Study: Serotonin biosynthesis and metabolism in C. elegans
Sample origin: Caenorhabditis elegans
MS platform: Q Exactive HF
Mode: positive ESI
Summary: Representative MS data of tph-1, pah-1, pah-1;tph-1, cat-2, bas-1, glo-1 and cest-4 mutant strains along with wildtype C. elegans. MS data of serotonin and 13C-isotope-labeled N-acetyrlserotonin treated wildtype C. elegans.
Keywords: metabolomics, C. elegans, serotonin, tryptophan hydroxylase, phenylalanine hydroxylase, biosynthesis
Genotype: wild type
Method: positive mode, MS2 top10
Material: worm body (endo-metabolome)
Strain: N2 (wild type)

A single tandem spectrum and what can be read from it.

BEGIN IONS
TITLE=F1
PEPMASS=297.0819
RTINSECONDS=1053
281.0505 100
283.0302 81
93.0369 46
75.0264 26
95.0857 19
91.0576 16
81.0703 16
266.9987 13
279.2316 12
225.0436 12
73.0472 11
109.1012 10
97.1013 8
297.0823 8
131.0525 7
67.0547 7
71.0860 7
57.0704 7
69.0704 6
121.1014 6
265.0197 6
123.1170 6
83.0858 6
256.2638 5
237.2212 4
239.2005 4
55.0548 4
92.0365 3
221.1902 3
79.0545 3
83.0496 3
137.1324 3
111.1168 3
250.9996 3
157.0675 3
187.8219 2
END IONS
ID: Small ions: 95.0857 C7H11+, 83.0858 C6H11+, 81.0703 C6H9+, 71.0860 C5H11+, 69.0704 C5H9+, 67.0547 C5H7+, 57.0704 C4H9+. No formula scored well. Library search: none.
